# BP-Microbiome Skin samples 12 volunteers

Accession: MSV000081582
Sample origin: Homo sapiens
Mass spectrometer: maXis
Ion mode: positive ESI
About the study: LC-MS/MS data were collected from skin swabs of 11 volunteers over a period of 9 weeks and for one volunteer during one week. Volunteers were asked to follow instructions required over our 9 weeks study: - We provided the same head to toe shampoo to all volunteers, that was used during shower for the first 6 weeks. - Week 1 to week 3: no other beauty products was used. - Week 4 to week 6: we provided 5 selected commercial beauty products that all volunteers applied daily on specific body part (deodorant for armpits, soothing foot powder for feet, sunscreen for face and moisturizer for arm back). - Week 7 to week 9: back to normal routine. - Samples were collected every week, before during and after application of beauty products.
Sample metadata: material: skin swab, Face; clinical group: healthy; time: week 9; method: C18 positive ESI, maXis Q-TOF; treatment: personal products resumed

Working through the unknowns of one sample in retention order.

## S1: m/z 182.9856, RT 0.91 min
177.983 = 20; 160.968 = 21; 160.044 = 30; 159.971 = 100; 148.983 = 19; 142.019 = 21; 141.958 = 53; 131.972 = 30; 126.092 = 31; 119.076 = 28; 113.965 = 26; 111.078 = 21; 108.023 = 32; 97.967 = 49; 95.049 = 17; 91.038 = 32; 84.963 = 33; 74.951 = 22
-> Reads as inorganic or metal-containing ion. This scan alone may not settle the call. (p = 0.78)

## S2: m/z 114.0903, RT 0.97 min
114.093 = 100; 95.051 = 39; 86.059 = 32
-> The ion is C6H12NO+. This scan alone may not settle the call.

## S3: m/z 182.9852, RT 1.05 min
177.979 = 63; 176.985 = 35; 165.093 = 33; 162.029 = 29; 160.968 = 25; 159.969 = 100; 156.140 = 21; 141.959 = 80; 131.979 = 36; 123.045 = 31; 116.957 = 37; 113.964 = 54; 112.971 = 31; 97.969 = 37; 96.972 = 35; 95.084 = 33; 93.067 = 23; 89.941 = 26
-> Reads as inorganic or metal-containing ion. This scan alone may not settle the call. (p = 0.78)

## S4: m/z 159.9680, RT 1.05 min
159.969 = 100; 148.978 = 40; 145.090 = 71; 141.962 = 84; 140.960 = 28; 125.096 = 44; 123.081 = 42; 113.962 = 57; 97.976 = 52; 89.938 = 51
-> Reads as inorganic or metal-containing ion. This scan alone may not settle the call. (p = 0.71)

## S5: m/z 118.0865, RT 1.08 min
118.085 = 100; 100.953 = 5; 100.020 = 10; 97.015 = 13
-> Ion formula probably C5H12NO2+.

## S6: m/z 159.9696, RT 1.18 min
159.969 = 82 = C4H2NO4S+ (precursor); 147.968 = 29; 141.979 = 24; 141.959 = 100 = C4NO3S+ loss of H2O; 132.972 = 14; 131.908 = 3; 117.961 = 38; 113.965 = 25 = C3NO2S+ loss of CH2O2; 99.042 = 18; 97.969 = 51 = C3NOS+ loss of CH2O3
-> Ion formula probably C4H2NO4S+. This scan alone may not settle the call. (p = 0.79)

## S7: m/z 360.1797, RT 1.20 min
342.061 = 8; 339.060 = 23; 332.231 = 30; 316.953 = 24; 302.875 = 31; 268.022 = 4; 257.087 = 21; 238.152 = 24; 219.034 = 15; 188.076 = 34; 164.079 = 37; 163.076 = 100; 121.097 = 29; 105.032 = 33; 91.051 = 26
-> Ion formula probably C20H26NO5+. This scan alone may not settle the call. Much of the strong signal is not assigned to this ion.

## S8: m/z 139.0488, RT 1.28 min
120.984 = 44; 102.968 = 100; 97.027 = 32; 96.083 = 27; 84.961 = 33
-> Reads as inorganic or metal-containing ion. This scan alone may not settle the call. (p = 0.72)

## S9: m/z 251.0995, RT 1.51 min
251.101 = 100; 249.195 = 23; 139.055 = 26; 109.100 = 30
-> Ion formula probably C10H16N2NaO4+. This ion alone may not settle the call.

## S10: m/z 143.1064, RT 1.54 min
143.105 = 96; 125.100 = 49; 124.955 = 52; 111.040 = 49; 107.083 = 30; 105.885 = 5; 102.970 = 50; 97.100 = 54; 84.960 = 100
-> C8H15O2+; most likely C8H14O2 as [M+H]+. No structure assigned.

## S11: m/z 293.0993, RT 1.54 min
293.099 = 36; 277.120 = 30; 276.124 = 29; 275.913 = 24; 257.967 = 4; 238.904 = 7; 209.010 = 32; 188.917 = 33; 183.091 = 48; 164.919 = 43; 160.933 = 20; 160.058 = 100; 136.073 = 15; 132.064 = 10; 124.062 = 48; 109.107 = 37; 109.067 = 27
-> Ion formula probably C10H17N2O8+.

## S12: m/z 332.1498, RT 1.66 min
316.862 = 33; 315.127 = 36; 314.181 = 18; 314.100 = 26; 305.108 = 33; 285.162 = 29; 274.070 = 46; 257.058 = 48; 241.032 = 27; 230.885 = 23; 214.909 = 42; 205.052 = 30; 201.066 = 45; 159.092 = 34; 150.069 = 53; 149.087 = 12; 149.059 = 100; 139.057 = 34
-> Ion formula probably C18H22NO5+. This scan alone may not settle the call. Much of the strong signal is not assigned to this ion.

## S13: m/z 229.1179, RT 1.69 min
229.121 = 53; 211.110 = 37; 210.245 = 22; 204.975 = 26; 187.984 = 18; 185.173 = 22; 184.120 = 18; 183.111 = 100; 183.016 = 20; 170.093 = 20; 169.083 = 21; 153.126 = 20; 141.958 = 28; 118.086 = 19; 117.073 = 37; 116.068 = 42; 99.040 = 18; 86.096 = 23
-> Losses from the precursor: CH2O2 to 183.111. Small ions: 118.086 C5H12NO2+, 86.096 C5H12N+.

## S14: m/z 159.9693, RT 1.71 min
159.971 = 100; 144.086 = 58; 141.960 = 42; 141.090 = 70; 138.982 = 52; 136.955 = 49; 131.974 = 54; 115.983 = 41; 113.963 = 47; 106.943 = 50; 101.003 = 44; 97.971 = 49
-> Ion formula probably C4H2NO4S+. This scan alone may not settle the call.

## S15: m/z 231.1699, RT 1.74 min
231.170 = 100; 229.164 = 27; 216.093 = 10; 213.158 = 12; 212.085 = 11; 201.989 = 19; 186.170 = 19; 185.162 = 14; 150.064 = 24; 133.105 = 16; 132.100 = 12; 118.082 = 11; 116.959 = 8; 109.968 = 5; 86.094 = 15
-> Ion formula probably C11H23N2O3+. This spectrum alone may not be enough to confirm it.
